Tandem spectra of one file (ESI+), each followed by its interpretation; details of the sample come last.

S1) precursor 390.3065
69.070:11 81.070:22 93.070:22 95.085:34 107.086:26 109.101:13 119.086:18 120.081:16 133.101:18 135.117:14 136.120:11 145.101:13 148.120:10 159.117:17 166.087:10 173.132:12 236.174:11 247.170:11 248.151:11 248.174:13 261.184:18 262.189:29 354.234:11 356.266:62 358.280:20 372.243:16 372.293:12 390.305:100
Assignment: Losses from the precursor: CH4O to 358.280. Fragments with one fitting formula: 173.132 C13H17+, 159.117 C12H15+, 135.117 C10H15+, 133.101 C10H13+, 120.081 C8H10N+, 119.086 C9H11+, 109.101 C8H13+, 107.086 C8H11+, 95.085 C7H11+, 93.070 C7H9+, 81.070 C6H9+, 69.070 C5H9+. Retention 474 s.

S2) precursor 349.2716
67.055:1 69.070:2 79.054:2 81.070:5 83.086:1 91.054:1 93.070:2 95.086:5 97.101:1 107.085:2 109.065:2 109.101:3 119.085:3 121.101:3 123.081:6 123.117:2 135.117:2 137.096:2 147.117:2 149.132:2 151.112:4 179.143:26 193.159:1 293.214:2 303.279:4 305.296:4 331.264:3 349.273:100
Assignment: C20H38NaO3+; most likely C20H38O3 as [M+Na]+. No structure assigned. This ion alone may not settle the call. Retention 476 s.
Fragment ions: 349.273: precursor; 193.159: C13H21O+ loss of C7H17NaO2; 179.143: C12H19O+ loss of C8H19NaO2; 151.112: C10H15O+ loss of C10H23NaO2; 149.132: C11H17+; 147.117: C11H15+; 137.096: C9H13O+; 135.117: C10H15+; 123.117: C9H15+; 123.081: C8H11O+; 119.085: C9H11+; 109.101: C8H13+; 109.065: C7H9O+; 107.085: C8H11+; 97.101: C7H13+; 95.086: C7H11+; 93.070: C7H9+; 91.054: C7H7+; 83.086: C6H11+; 81.070: C6H9+; 79.054: C6H7+; 69.070: C5H9+; 67.055: C5H7+

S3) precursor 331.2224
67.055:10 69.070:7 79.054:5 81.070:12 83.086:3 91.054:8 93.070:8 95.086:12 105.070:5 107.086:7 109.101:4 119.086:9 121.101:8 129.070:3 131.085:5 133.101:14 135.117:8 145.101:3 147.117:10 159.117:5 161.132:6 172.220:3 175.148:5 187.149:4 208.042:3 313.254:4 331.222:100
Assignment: Candidate ion formulas, none certain: C16H31N2O5+ (score 0.40, explains 96%). Fragments with one fitting formula: 161.132 C12H17+, 159.117 C12H15+, 147.117 C11H15+, 135.117 C10H15+, 131.085 C10H11+, 129.070 C10H9+, 119.086 C9H11+, 109.101 C8H13+, 107.086 C8H11+, 105.070 C8H9+, 95.086 C7H11+, 93.070 C7H9+, 91.054 C7H7+, 83.086 C6H11+, 81.070 C6H9+, 79.054 C6H7+, 69.070 C5H9+, 67.055 C5H7+. Retention 477 s.

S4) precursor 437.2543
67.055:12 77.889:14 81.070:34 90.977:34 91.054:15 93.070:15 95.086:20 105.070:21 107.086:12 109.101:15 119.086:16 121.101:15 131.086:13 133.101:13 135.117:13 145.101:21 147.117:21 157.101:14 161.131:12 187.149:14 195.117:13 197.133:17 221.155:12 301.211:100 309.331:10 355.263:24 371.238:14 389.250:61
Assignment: Losses from the precursor: CH4S to 389.250. Fragments with one fitting formula: 157.101 C12H13+, 147.117 C11H15+, 145.101 C11H13+, 135.117 C10H15+, 133.101 C10H13+, 131.086 C10H11+, 119.086 C9H11+, 109.101 C8H13+, 107.086 C8H11+, 105.070 C8H9+, 95.086 C7H11+, 93.070 C7H9+, 91.054 C7H7+, 81.070 C6H9+, 67.055 C5H7+. Retention 478 s.

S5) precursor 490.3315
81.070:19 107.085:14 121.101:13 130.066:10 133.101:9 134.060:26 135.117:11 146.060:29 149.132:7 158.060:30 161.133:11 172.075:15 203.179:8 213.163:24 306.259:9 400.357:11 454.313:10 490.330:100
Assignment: Fragments with one fitting formula: 161.133 C12H17+, 149.132 C11H17+, 135.117 C10H15+, 133.101 C10H13+, 81.070 C6H9+. Retention 479 s.

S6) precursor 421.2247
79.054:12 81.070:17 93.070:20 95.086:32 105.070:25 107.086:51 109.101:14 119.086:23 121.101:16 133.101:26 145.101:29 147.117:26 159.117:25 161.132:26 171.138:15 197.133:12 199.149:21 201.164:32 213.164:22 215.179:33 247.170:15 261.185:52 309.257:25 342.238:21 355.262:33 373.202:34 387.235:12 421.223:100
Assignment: Fragments with one fitting formula: 171.138 C10H19O2+, 161.132 C12H17+, 159.117 C12H15+, 147.117 C11H15+, 145.101 C11H13+, 133.101 C10H13+, 119.086 C9H11+, 109.101 C8H13+, 107.086 C8H11+, 105.070 C8H9+, 95.086 C7H11+, 93.070 C7H9+, 81.070 C6H9+, 79.054 C6H7+. Retention 479 s.

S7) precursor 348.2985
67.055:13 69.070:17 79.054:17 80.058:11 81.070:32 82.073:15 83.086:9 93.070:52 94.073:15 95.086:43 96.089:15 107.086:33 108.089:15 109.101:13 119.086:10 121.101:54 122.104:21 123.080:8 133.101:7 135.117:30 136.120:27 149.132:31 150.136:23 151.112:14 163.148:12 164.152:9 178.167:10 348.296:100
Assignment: Best ion formula, uncertain: C23H39O2+. The selected precursor is its M+1 isotope peak. Retention 482 s.

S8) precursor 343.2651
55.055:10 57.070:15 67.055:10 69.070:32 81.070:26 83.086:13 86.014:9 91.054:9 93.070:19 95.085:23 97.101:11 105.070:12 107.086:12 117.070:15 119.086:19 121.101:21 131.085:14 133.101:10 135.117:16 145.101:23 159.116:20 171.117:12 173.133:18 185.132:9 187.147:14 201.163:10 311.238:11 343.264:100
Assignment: Losses from the precursor: CH4O to 311.238. Fragments with one fitting formula: 173.133 C13H17+, 171.117 C13H15+, 145.101 C11H13+, 135.117 C10H15+, 133.101 C10H13+, 131.085 C10H11+, 119.086 C9H11+, 117.070 C9H9+, 107.086 C8H11+, 105.070 C8H9+, 97.101 C7H13+, 95.085 C7H11+, 93.070 C7H9+, 91.054 C7H7+, 83.086 C6H11+, 81.070 C6H9+, 69.070 C5H9+, 67.055 C5H7+, 57.070 C4H9+, 55.055 C4H7+. Retention 484 s.

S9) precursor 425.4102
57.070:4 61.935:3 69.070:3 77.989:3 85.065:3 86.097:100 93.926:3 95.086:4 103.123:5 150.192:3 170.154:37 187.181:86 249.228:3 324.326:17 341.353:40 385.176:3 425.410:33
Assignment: C26H53N2O2+; most likely C26H52N2O2 as [M+H]+. No structure assigned. Likely class: Fatty Acyls. Retention 492 s.
Fragment ions: 425.410: precursor; 341.353: C21H45N2O+ loss of C5H8O; 324.326: C21H42NO+ loss of C5H11NO; 187.181: C10H23N2O+; 170.154: C10H20NO+; 103.123: C5H15N2+; 95.086: C7H11+; 86.097: C5H12N+

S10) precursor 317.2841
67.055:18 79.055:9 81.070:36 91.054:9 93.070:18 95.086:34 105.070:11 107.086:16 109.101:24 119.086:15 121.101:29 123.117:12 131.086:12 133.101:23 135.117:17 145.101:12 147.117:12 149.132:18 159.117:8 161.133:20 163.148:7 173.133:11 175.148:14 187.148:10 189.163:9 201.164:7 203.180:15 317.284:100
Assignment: Tentatively the lipid FA 22:3 (C22H38O2, [M+H-H2O]+). Retention 498 s.
Fragment ions: 317.284: precursor; 203.180: C15H23+ loss of C7H14O; 201.164: C15H21+ loss of C7H16O; 189.163: C14H21+ loss of C8H16O; 187.148: C14H19+ loss of C8H18O; 175.148: C13H19+ loss of C9H18O; 173.133: C13H17+ loss of C9H20O; 163.148: C12H19+ loss of C10H18O; 161.133: C12H17+ loss of C10H20O; 159.117: C12H15+ loss of C10H22O; 149.132: C11H17+ loss of C11H20O; 147.117: C11H15+ loss of C11H22O; 145.101: C11H13+ loss of C11H24O; 135.117: C10H15+ loss of C12H22O; 133.101: C10H13+ loss of C12H24O; 131.086: C10H11+ loss of C12H26O; 123.117: C9H15+ loss of C13H22O; 119.086: C9H11+ loss of C13H26O; 109.101: C8H13+; 107.086: C8H11+; 105.070: C8H9+; 95.086: C7H11+; 93.070: C7H9+; 91.054: C7H7+; 81.070: C6H9+; 79.055: C6H7+; 67.055: C5H7+

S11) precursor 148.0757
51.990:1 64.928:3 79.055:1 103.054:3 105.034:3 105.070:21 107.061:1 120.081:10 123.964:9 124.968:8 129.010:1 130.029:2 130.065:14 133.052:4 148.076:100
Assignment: Tentatively 3-methyl-2-oxindole, CC1C(O)=Nc2ccccc21 or a related isomer (C9H9NO, [M+H]+). Retention 502 s.
Fragment ions: 148.076: precursor; 133.052: C8H7NO+•; 130.065: C9H8N+ loss of H2O; 120.081: C8H10N+ loss of CO; 105.070: C8H9+ loss of HNCO; 105.034: C7H5O+ loss of C2H5N; 103.054: C8H7+ loss of CH3NO; 79.055: C6H7+ loss of C3H3NO
Candidates for C9H9NO [M+H]+, with the chance of each: 3-methyl-2-oxindole, CC1C(O)=Nc2ccccc21: 0.15; 2-isocyanato-1,3-dimethylbenzene, Cc1cccc(C)c1N=C=O: 0.04; 2,3-dimethylphenyl isocyanate, Cc1cccc(N=C=O)c1C: 0.04; 1-isocyanatoethylbenzene, CC(N=C=O)c1ccccc1: 0.04; other: 0.73

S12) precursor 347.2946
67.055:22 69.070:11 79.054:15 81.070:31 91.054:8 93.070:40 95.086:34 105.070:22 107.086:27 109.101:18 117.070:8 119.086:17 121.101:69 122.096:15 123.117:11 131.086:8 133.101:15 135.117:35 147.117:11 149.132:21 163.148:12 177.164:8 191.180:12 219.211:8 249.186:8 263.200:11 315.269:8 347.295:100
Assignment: Tentatively the lipid FA 22:4 methyl ester (C23H38O2, [M+H]+). Retention 504 s.
Fragment ions: 347.295: precursor; 263.200: C17H27O2+ loss of C6H12; 249.186: C16H25O2+ loss of C7H14; 219.211: C16H27+ loss of C7H12O2; 191.180: C14H23+ loss of C9H16O2; 177.164: C13H21+ loss of C10H18O2; 163.148: C12H19+ loss of C11H20O2; 149.132: C11H17+ loss of C12H22O2; 147.117: C11H15+; 135.117: C10H15+; 133.101: C10H13+; 131.086: C10H11+; 123.117: C9H15+; 119.086: C9H11+; 117.070: C9H9+; 109.101: C8H13+; 107.086: C8H11+; 105.070: C8H9+; 95.086: C7H11+; 93.070: C7H9+; 91.054: C7H7+; 81.070: C6H9+; 79.054: C6H7+; 69.070: C5H9+; 67.055: C5H7+

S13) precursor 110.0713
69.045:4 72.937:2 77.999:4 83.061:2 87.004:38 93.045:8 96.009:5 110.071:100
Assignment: C5H8N3+; most likely C5H7N3 as [M+H]+. No structure assigned. Retention 547 s.

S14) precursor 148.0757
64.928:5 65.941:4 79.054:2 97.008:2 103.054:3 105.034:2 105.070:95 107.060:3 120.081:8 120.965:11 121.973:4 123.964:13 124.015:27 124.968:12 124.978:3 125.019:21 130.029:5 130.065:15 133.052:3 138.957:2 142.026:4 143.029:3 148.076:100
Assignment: C9H10NO+; most likely C9H9NO as [M+H]+. No structure assigned. Likely class: Benzene and substituted derivatives. Retention 716 s.
Fragment ions: 148.076: precursor; 130.065: C9H8N+ loss of H2O; 120.081: C8H10N+ loss of CO; 105.070: C8H9+ loss of HNCO
Candidates for C9H9NO [M+H]+, with the chance of each: 2-phenylethyl isocyanate, O=C=NCCc1ccccc1: 0.46; 1-isocyanatoethylbenzene, CC(N=C=O)c1ccccc1: 0.04; other: 0.50

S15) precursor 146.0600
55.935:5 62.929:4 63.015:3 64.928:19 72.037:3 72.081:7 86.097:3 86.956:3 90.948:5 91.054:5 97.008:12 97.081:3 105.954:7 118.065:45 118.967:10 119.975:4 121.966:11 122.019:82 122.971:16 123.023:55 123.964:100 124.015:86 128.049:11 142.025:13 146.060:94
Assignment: Best ion formula, uncertain: C9H8NO+. Much of the strong signal is not assigned to this ion. Retention 733 s.

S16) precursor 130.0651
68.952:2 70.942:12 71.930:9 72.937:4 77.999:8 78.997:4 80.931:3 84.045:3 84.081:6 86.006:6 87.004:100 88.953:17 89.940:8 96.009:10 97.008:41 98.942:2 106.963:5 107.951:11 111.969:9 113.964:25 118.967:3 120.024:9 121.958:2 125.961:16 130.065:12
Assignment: Composition C9H8N+; not identified further. This ion alone may not settle the call. Much of the strong signal is not assigned to this ion. Retention 733 s.

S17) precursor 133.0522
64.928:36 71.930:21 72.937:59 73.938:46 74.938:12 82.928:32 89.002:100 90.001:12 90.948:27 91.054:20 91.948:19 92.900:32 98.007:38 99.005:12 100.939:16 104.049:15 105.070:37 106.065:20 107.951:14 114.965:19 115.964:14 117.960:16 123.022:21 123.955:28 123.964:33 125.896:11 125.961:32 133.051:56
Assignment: Fragments with one fitting formula: 104.049 C7H6N+, 91.054 C7H7+. Retention 734 s.

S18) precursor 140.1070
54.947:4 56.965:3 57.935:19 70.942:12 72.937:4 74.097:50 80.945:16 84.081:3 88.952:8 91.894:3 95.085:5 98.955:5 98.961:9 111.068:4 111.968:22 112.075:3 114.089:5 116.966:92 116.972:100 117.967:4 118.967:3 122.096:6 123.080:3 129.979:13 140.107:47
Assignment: Best ion formula, uncertain: C8H14NO+. This spectrum alone may not be enough to confirm it. Much of the strong signal is not assigned to this ion. Retention 739 s.

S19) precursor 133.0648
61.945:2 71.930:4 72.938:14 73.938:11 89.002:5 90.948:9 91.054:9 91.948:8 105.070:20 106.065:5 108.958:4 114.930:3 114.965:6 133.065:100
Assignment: C9H9O+; most likely C9H8O as [M+H]+. No structure assigned. Retention 747 s.

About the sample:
Source given for the study: environmental samples
Acquired on: Q Exactive
Study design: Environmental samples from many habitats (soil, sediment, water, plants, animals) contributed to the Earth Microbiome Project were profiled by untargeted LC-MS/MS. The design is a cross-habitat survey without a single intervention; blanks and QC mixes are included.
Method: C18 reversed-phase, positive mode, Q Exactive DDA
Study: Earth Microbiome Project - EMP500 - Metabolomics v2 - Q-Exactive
